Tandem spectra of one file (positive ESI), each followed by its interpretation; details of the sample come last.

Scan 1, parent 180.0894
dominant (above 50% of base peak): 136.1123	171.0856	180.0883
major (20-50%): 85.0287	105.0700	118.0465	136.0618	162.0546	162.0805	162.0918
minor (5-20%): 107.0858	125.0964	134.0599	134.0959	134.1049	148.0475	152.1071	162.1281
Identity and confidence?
Small ions: 136.0618 C5H6N5+, 107.0858 C8H11+, 105.0700 C8H9+. Commonly read as 136.0618 (protonated adenine), though other structures fit. Retention 0.8 min.

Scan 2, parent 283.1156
dominant (above 50% of base peak): 283.1161 [C12H20NaO6+ (precursor)]
minor (5-20%): 89.0601 [C4H9O2+]	225.0741 [C9H14NaO5+]	225.1104 [C10H18NaO4+]
trace (below 5%): 95.0493 [C6H7O+]	99.0080 [C4H3O3+]	99.0441 [C5H7O2+]	109.0650 [C7H9O+]	121.0286 [C7H5O2+]	133.0862 [C6H13O3+]	139.0757 [C8H11O2+]	141.0550 [C7H9O3+]	169.0498 [C8H9O4+]	170.0578 [C8H10O4+•]	205.0506	229.1234	265.1074	265.1429
Which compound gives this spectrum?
Likely formula C12H20O6 ([M+Na]+, ion C12H20NaO6+). Retention 1.0 min.
Structure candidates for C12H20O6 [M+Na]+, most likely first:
- CC1(C)OC2C(O)C3OC(C)(C)OC3C(O)C2O1: 4%
- CC1(C)OCC(C2OC(O)C3OC(C)(C)OC32)O1: 4%
- CC1(C)OCC(C2OC(O)C3(O)C(C)(C)C23O)O1: 3%
- not listed: 89%

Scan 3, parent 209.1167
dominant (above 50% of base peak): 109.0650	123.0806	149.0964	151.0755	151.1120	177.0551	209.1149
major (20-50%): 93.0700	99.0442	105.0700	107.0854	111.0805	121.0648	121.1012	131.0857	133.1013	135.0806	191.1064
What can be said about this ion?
Neutral losses: H2O to 191.1064, C2H4O2 to 149.0964. Tentative formulas, best first: C12H17O3+, score 0.86. If C12H17O3+: main product ions: 191.1064 C12H15O2+, 151.1120 C10H15O+, 151.0755 C9H11O2+, 149.0964 C10H13O+, 135.0806 C9H11O+, 133.1013 C10H13+, 131.0857 C10H11+, 123.0806 C8H11O+, 121.1012 C9H13+, 121.0648 C8H9O+, 111.0805 C7H11O+, 109.0650 C7H9O+, 107.0854 C8H11+, 105.0700 C8H9+, 99.0442 C5H7O2+, 93.0700 C7H9+. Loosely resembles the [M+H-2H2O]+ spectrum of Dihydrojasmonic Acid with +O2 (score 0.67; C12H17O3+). Retention 1.0 min.

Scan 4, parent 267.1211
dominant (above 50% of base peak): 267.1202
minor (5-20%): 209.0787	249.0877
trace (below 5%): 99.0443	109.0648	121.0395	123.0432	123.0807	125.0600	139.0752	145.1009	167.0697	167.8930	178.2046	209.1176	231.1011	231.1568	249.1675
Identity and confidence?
Ion formula probably C12H20NaO5+. A better scan would help confirm this. Retention 0.8 min.

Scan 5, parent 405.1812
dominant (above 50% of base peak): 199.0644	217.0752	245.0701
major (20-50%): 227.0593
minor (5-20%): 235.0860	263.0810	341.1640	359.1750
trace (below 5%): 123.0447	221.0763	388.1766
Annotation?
Tentative formulas, best first: C16H29N4O6S+, score 0.32; C15H35O8P2+, score 0.10. Retention 0.8 min.

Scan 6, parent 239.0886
dominant (above 50% of base peak): 89.0599 [C4H9O2+]	239.0890 [C10H16NaO5+ (precursor)]
major (20-50%): 133.0862 [C6H13O3+]
minor (5-20%): 221.0779 [C10H14NaO4+]
trace (below 5%): 87.0442	95.0493	99.0440	107.0704	108.0443	109.0649 [C7H9O+]	121.0394	139.0501	161.0963	177.1121	179.1071	181.0463	193.0849	221.1175
Which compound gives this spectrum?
Likely formula C10H16O5 ([M+Na]+, ion C10H16NaO5+). Retention 0.7 min.

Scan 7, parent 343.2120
dominant (above 50% of base peak): 181.0499 [C9H9O4+]
minor (5-20%): 97.0286 [C5H5O2+]	140.0464	155.0707 [C8H11O3+]	183.0984	201.0258	217.0755	224.8347	325.1606
trace (below 5%): 99.0451 [C5H7O2+]
What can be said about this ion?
Ion formula probably C18H31O6+. The call may need more than this one scan. Retention 0.9 min.

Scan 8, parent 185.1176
dominant (above 50% of base peak): 97.0650 [C6H9O+]	125.0598 [C7H9O2+]	153.0550
major (20-50%): 84.9599	95.0492 [C6H7O+]	99.0442 [C5H7O2+]	111.0808 [C7H11O+]	125.0963 [C8H13O+]	139.1117 [C9H15O+]	154.0630	167.0707
minor (5-20%): 95.0857 [C7H11+]	107.0857 [C8H11+]	113.0598 [C6H9O2+]	115.0392 [C5H7O3+]	139.0755 [C8H11O2+]	141.0546 [C7H9O3+]	167.1073 [C10H15O2+]
Annotation?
Likely formula C10H16O3 ([M+H]+, ion C10H17O3+). Retention 1.1 min.

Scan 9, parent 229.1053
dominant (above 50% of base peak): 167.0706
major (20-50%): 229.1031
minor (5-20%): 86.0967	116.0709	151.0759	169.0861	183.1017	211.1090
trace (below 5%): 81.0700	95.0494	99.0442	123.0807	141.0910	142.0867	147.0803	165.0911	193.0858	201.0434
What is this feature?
Ion formula probably C9H18NaO5+. Another ion of the same compound would help confirm this. Retention 0.7 min.

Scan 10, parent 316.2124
dominant (above 50% of base peak): 216.1235 [C10H18NO4+]	316.2125 [C16H30NO5+ (precursor)]
major (20-50%): 159.0654 [C7H11O4+]	176.0920 [C7H14NO4+]
minor (5-20%): 84.0810 [C5H10N+]	85.0650 [C5H9O+]	99.0443 [C5H7O2+]	102.0914 [C5H12NO+]	115.0391 [C5H7O3+]
trace (below 5%): 81.0702	123.1171	144.0658	184.1700
Which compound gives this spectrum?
[M+H]+ of C16H29NO5; best candidate, uncertain: COC(=O)CCC(=O)OCCN1C(C)(C)CC(O)CC1(C)C. Retention 1.0 min.
Structure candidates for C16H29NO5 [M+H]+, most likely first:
- COC(=O)CCC(=O)OCCN1C(C)(C)CC(O)CC1(C)C: 66%
- C=C(CC(=O)OC)OOCCN1C(C)(C)CC(O)CC1(C)C: 6%
- COC(=O)CCC(=O)OCCN1C(C)(C)CCC(O)C1(C)C: 3%
- not listed: 25%

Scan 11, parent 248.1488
dominant (above 50% of base peak): 158.1178 [C8H16NO2+]
major (20-50%): 84.0810 [C5H10N+]
minor (5-20%): 130.0866 [C6H12NO2+]	170.1181 [C9H16NO2+]	230.1181	230.1552
trace (below 5%): 145.0661
Best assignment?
Ion formula probably C11H22NO5+. A better scan would help confirm this. Retention 0.9 min.

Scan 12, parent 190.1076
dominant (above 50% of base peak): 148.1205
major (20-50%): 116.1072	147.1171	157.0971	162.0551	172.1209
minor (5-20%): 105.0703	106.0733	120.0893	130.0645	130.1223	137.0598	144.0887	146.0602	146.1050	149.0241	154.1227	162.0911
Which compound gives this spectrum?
Ion formula probably C8H16NO4+. A better scan would help confirm this. Much of the strong signal is not assigned to this ion. Retention 1.1 min.

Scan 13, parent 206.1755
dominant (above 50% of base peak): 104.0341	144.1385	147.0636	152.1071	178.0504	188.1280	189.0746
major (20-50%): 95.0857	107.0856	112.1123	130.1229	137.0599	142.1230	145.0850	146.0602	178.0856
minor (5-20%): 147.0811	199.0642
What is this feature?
Ion formula probably C10H24NO3+. Retention 0.9 min.

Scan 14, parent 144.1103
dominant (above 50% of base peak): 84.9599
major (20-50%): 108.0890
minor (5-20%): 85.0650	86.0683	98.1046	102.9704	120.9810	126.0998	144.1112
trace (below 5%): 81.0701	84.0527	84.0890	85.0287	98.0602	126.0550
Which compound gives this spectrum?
Composition C8H15O2+; not identified further. What was isolated is the M+1 isotope of that ion. Retention 1.0 min.

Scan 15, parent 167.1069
dominant (above 50% of base peak): 107.0857 [C8H11+]	109.0650 [C7H9O+]	149.0600	149.0964 [C10H13O+]	167.1068 [C10H15O2+ (precursor)]
major (20-50%): 79.0545 [C6H7+]	81.0702 [C6H9+]	84.9599	93.0701 [C7H9+]	121.0650 [C8H9O+]	121.1013 [C9H13+]	123.0806 [C8H11O+]	125.0599 [C7H9O2+]	125.0963 [C8H13O+]	131.0858 [C10H11+]	150.0916
minor (5-20%): 91.0544 [C7H7+]	108.0446
What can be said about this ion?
Composition C10H15O2+; not identified further. Retention 1.0 min.

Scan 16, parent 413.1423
dominant (above 50% of base peak): 413.1425 [C17H26NaO10+ (precursor)]
minor (5-20%): 189.0522 [C9H10NaO3+]	250.0816 [C11H15NaO5+•]	251.0895 [C11H16NaO5+]
trace (below 5%): 85.0347	185.0420 [C6H10NaO5+]	216.1524
Which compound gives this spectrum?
Tentatively COc1cc(CC(O)CO)cc(OC)c1OC1OC(CO)C(O)C(O)C1O or a related isomer (C17H26O10, [M+Na]+). Retention 0.7 min.
Structure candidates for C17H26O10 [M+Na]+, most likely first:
- COc1cc(CC(O)CO)cc(OC)c1OC1OC(CO)C(O)C(O)C1O: 63%
- not listed: 37%

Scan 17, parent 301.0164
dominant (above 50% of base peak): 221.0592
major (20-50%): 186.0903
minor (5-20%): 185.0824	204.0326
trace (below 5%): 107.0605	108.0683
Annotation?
Neutral losses: SO3 to 221.0592. Tentative formulas, best first: C10H10ClN4O3S+, score 0.38. Retention 0.7 min.

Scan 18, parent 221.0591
dominant (above 50% of base peak): 186.0903 [C10H10N4+•]	221.0594 [C10H10ClN4+ (precursor)]
major (20-50%): 185.0823 [C10H9N4+]
minor (5-20%): 175.0760	179.0703
trace (below 5%): 105.0700 [C8H9+]	108.0685	119.0861	133.0649	135.0805	147.0806	151.0756	161.0598	161.0965	163.0757	179.1071	193.0859	203.0699
What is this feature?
Likely formula C10H9ClN4 ([M+H]+, ion C10H10ClN4+). A better scan would help confirm this. Retention 1.0 min.

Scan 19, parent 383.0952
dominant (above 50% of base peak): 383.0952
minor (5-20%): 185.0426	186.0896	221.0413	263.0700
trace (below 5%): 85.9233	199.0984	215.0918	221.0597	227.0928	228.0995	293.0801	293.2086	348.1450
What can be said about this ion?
Composition C15H20NaO10+; not identified further. A better scan would help confirm this. Retention 0.7 min.

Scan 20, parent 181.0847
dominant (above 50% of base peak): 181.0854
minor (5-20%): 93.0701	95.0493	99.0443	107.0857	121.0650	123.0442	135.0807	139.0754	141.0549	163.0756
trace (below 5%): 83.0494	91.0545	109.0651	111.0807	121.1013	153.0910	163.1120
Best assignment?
Small ions: 141.0549 C7H9O3+, 135.0807 C9H11O+, 123.0442 C7H7O2+, 121.1013 C9H13+, 121.0650 C8H9O+, 111.0807 C7H11O+, 109.0651 C7H9O+, 107.0857 C8H11+, 99.0443 C5H7O2+, 95.0493 C6H7O+, 93.0701 C7H9+, 91.0545 C7H7+, 83.0494 C5H7O+. Commonly read as 91.0545 (benzyl or tropylium), though other structures fit. Retention 1.0 min.

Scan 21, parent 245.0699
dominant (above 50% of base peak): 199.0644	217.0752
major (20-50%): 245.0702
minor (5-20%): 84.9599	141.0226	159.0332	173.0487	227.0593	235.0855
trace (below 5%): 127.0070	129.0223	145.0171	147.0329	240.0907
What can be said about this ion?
Likely metal adduct ion. Retention 0.9 min.

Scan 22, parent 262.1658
dominant (above 50% of base peak): 116.0346 [C4H6NO3+]	164.1066 [C10H14NO+]	244.1347
major (20-50%): 86.0967 [C5H12N+]	87.0444 [C4H7O2+]	89.9700	98.0603 [C5H8NO+]	144.1018 [C7H14NO2+]	156.1013 [C8H14NO2+]	174.1148	181.0863 [C10H13O3+]	198.1477	216.1591 [C11H22NO3+]	262.1666 [C12H24NO5+ (precursor)]
Which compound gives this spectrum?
Ion formula probably C12H24NO5+. Retention 0.7 min.

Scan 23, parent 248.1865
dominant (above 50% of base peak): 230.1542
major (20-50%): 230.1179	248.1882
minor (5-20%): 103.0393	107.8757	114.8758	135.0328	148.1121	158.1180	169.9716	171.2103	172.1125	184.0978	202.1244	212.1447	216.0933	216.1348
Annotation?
Ion formula probably C12H26NO4+. A better scan would help confirm this. Retention 0.7 min.

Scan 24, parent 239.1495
dominant (above 50% of base peak): 89.0599 [C4H9O2+]
major (20-50%): 133.0862 [C6H13O3+]
minor (5-20%): 239.1501 [C10H23O6+ (precursor)]
trace (below 5%): 95.0493	97.0650	99.0440	108.0443	111.0805 [C7H11O+]	121.0397	123.0799	136.0392	137.0960	139.0499	165.0662	177.1123	181.0479	221.0788	221.1175
Annotation?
[M+H]+ of C10H22O6; best candidate, uncertain: pentaethylene glycol, OCCOCCOCCOCCOCCO. Class: Organooxygen compounds. Retention 0.7 min.
Structure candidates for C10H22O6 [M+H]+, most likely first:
- pentaethylene glycol, OCCOCCOCCOCCOCCO: 52%
- not listed: 48%

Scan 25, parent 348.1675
dominant (above 50% of base peak): 151.0756 [C9H11O2+]
minor (5-20%): 85.0287 [C4H5O2+]	86.0966	144.0651	189.0880	303.0856	312.1817
Identity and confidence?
Tentatively COc1cc(CCO)ccc1OC1OC(CO)C(O)C(O)C1O or a related isomer (C15H22O8, [M+NH4]+). Retention 0.9 min.

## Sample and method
Study organism: Homo sapiens
Instrument: Q Exactive
Preparation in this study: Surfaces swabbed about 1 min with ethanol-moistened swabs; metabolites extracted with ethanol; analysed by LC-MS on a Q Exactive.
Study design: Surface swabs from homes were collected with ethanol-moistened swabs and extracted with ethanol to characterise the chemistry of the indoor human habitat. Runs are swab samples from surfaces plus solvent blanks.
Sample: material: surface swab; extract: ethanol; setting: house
Study: Homechem LCMS data
Repository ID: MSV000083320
